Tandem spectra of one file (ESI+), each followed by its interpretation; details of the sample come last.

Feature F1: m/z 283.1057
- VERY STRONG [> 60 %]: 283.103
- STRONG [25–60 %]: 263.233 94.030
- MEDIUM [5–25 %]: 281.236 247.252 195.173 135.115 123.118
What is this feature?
Best ion formula, uncertain: C14H16N2NaO3+. This ion alone may not settle the call. Elutes at 1.2 min.

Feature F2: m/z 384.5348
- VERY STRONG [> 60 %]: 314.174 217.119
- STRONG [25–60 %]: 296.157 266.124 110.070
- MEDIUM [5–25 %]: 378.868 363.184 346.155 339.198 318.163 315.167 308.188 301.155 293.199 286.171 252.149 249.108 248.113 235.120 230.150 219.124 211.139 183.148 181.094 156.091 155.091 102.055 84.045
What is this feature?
Fragments with one fitting formula: 102.055 C4H8NO2+, 84.045 C4H6NO+. No confident formula. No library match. Elutes at 2.2 min.

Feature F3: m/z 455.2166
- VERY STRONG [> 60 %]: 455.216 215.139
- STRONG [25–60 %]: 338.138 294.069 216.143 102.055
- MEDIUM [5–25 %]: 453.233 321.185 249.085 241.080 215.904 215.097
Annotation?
Best ion formula, uncertain: C20H31N4O8+. This scan alone may not settle the call. Confidence 0.88. Elutes at 2.2 min.
Candidates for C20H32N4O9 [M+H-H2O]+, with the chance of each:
CC(C)C(NC(=O)C1CCCN1C(=O)C(CCC(=O)O)NC(=O)C(N)CCC(=O)O)C(=O)O (in silico) (17%)
none of these (83%)
Annotated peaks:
m/z 102.055 C4H8NO2+
m/z 215.097 C4H15N4O6+
m/z 215.139 C10H19N2O3+
m/z 249.085 C12H13N2O4+
m/z 294.069 C12H12N3O6+ (C8H19NO2 lost)
m/z 455.216 precursor

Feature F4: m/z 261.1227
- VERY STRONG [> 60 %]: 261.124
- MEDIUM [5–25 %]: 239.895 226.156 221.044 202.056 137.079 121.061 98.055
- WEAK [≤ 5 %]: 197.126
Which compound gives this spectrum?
The ion is C14H17N2O3+. This scan alone may not settle the call. Elutes at 0.9 min.

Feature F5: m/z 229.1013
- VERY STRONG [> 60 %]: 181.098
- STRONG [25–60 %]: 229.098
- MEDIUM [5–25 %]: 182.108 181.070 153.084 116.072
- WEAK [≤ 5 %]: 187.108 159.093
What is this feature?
Likely formula C10H16N2O2S ([M+H]+, ion C10H17N2O2S+). This scan alone may not settle the call. Confidence 0.90. Elutes at 2.1 min.
Candidates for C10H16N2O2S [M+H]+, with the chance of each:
cyclo(methionylpropyl), CSCCC1NC(=O)C2CCCN2C1=O (42%)
none of these (58%)
Annotated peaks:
m/z 116.072 C5H10NO2+ (C5H7NS lost)
m/z 159.093 C7H15N2S+ (C3H2O2 lost)
m/z 181.098 C9H13N2O2+ (CH4S lost)
m/z 229.098 precursor

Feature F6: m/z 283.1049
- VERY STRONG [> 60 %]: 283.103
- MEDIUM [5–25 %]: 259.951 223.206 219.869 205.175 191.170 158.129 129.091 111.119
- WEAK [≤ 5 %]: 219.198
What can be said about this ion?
The ion is C14H16N2NaO3+. This ion alone may not settle the call. Elutes at 1.9 min.

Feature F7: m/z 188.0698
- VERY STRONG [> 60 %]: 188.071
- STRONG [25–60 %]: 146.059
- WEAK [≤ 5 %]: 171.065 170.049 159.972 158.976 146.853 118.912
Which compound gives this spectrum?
Best ion formula, uncertain: C11H10NO2+. Confidence 0.73. Elutes at 1.3 min.
Annotated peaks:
m/z 146.059 C9H8NO+ (C2H2O lost)
m/z 188.071 precursor

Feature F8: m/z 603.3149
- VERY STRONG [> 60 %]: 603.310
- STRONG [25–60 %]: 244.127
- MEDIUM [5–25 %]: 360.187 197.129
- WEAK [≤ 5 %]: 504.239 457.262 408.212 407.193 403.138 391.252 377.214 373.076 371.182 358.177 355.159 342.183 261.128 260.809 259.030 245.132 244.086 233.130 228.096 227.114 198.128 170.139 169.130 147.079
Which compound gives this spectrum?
Tentatively CC(C)C(N)C(=O)N1CCCC1C(=O)NC(Cc1ccc(O)cc1)C(=O)N1CCCC1C(=O)NC(CCC(N)=O)C(=O)O or a related isomer (C29H42N6O8, [M+H]+). This scan alone may not settle the call. Confidence 0.61. Elutes at 2.2 min.
Candidates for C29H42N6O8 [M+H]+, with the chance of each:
CC(C)C(N)C(=O)N1CCCC1C(=O)NC(Cc1ccc(O)cc1)C(=O)N1CCCC1C(=O)NC(CCC(N)=O)C(=O)O (61%)
none of these (39%)
Annotated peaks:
m/z 147.079 C10H11O+
m/z 170.139 C7H16N5+
m/z 197.129 C10H17N2O2+
m/z 198.128 C14H16N+
m/z 244.127 C10H18N3O4+
m/z 358.177 C19H24N3O4+
m/z 373.076 C16H13N4O7+
m/z 504.239 C24H34N5O7+ (C5H9NO lost)
m/z 603.310 precursor

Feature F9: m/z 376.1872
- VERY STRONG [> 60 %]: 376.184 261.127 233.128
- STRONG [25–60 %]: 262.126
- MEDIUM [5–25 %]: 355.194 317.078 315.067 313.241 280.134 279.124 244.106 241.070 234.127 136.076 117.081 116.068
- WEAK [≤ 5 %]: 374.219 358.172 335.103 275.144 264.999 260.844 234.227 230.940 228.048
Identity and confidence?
Likely Pro-Tyr-Pro, O=C(NC(Cc1ccc(O)cc1)C(=O)N1CCCC1C(=O)O)C1CCCN1 or a close isomer (C19H25N3O5, [M+H]+). Confidence 0.71. Elutes at 1.9 min.
Candidates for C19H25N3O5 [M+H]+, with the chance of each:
Pro-Tyr-Pro, O=C(NC(Cc1ccc(O)cc1)C(=O)N1CCCC1C(=O)O)C1CCCN1 (71%)
none of these (29%)
Annotated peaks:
m/z 136.076 C8H10NO+
m/z 233.128 C13H17N2O2+ (C6H9NO3 lost)
m/z 234.127 C17H16N+ (C2H10N2O5 lost)
m/z 244.106 C13H14N3O2+ (C6H12O3 lost)
m/z 280.134 C18H18NO2+ (CH8N2O3 lost)
m/z 376.184 precursor

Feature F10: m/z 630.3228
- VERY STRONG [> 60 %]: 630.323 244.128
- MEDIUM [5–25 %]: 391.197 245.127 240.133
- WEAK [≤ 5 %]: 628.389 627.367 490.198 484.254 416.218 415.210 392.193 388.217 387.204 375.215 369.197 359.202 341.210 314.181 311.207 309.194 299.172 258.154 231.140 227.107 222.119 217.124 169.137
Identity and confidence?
Likely formula C30H43N7O8 ([M+H]+, ion C30H44N7O8+). This scan alone may not settle the call. Confidence 0.86. Elutes at 2.4 min.
Candidates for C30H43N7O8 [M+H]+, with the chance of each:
NCCCCC(NC(=O)C1CCC(=O)N1)C(=O)NC(Cc1ccccc1)C(=O)N1CCCC1C(=O)NC(CCC(N)=O)C(=O)O (in silico) (17%)
none of these (83%)
Annotated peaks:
m/z 240.133 C11H18N3O3+
m/z 245.127 C14H17N2O2+
m/z 630.323 precursor

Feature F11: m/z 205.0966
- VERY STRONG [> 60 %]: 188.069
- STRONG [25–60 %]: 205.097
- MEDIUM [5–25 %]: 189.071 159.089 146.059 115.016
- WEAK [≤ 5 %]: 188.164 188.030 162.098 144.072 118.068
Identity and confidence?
Likely Tryptophan, NC(Cc1c[nH]c2ccccc12)C(=O)O (C11H12N2O2, [M+H]+). Confidence 0.77. Elutes at 0.8 min.
Candidates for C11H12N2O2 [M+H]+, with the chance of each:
Tryptophan, NC(Cc1c[nH]c2ccccc12)C(=O)O (77%)
none of these (23%)
Annotated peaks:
m/z 146.059 C9H8NO+ (C2H5NO lost)
m/z 188.069 C11H10NO2+ (NH3 lost)
m/z 205.097 precursor

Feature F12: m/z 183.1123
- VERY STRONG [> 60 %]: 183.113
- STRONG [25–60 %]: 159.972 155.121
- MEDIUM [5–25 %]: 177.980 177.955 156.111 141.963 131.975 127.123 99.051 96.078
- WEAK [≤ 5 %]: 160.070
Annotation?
The ion is C9H15N2O2+. This scan alone may not settle the call. Elutes at 2.3 min.

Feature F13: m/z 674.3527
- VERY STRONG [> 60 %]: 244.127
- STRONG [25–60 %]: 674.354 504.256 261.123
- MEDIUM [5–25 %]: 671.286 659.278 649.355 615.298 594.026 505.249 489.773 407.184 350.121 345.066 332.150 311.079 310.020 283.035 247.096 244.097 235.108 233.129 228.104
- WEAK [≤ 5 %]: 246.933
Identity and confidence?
Likely formula C32H47N7O9 ([M+H]+, ion C32H48N7O9+). This scan alone may not settle the call. Confidence 0.77. Elutes at 2.4 min.
Candidates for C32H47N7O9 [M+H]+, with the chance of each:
CC(N)C(=O)NC(C(=O)N1CCCC1C(=O)NC(Cc1ccc(O)cc1)C(=O)N1CCCC1C(=O)NC(CCC(N)=O)C(=O)O)C(C)C (25%)
none of these (75%)
Annotated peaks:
m/z 261.123 C14H17N2O3+
m/z 505.249 C26H37N2O8+ (C6H11N5O lost)
m/z 615.298 C31H43N4O9+ (CH5N3 lost)
m/z 674.354 precursor

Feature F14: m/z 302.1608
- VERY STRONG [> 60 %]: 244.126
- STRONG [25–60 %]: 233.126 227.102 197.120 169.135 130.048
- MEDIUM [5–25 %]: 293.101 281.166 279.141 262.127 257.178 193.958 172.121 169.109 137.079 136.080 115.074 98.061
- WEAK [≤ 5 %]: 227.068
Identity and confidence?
Best ion formula, uncertain: C14H24NO6+. This scan alone may not settle the call. Much of the strong signal is not assigned to this ion. Elutes at 2.2 min.

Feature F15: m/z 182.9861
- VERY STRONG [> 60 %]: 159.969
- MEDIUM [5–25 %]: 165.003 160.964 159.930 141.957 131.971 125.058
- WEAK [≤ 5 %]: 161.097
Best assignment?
Likely inorganic or metal-containing ion. Confidence 0.80. Elutes at 1.9 min.

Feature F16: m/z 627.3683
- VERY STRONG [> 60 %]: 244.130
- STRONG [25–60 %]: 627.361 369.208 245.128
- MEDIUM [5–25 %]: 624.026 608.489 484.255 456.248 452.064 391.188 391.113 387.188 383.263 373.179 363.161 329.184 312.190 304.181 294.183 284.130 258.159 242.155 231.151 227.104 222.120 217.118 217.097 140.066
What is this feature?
Tentatively CCC(C)C(NC(=O)C1CCCN1C(=O)C(N)C(C)C)C(=O)NC(C(=O)N1CCCC1C(=O)NC(C(=O)O)C(C)O)C(C)O or a related isomer (C29H50N6O9, [M+H]+). This scan alone may not settle the call. Confidence 0.50. Elutes at 2.4 min.
Candidates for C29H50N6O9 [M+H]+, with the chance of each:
CCC(C)C(NC(=O)C1CCCN1C(=O)C(N)C(C)C)C(=O)NC(C(=O)N1CCCC1C(=O)NC(C(=O)O)C(C)O)C(C)O (14%)
none of these (86%)
Annotated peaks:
m/z 217.097 C12H13N2O2+
m/z 222.120 C6H16N5O4+
m/z 242.155 C16H20NO+
m/z 245.128 C14H17N2O2+
m/z 258.159 C15H20N3O+
m/z 304.181 C20H22N3+
m/z 312.190 C15H26N3O4+
m/z 373.179 C14H25N6O6+
m/z 387.188 C16H27N4O7+
m/z 484.255 C24H38NO9+ (C5H13N5 lost)

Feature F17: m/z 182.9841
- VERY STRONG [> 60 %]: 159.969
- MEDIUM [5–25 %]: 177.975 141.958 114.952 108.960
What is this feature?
Likely inorganic or metal-containing ion. This scan alone may not settle the call. Confidence 0.78. Elutes at 1.4 min.

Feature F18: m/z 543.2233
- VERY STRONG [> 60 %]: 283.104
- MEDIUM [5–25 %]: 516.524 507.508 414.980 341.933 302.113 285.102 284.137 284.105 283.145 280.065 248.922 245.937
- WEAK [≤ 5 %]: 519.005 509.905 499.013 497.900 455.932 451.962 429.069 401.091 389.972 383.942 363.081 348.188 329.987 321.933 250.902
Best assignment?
The ion is C28H32N4NaO6+. This scan alone may not settle the call. Confidence 0.96. Elutes at 2.0 min.

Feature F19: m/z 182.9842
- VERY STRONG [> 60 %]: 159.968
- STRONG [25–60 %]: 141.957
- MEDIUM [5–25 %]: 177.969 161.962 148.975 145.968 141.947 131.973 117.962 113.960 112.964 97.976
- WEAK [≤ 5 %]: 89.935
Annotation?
Likely inorganic or metal-containing ion. This scan alone may not settle the call. Confidence 0.74. Elutes at 0.8 min.

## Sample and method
Sample origin: Staphylococcus aureus
MS platform: maXis
Material: bacterial isolate extract
Clinical group: atopic dermatitis
Extract: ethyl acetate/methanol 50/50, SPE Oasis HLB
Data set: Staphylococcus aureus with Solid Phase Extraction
Keywords: metabolomics, LC-MS
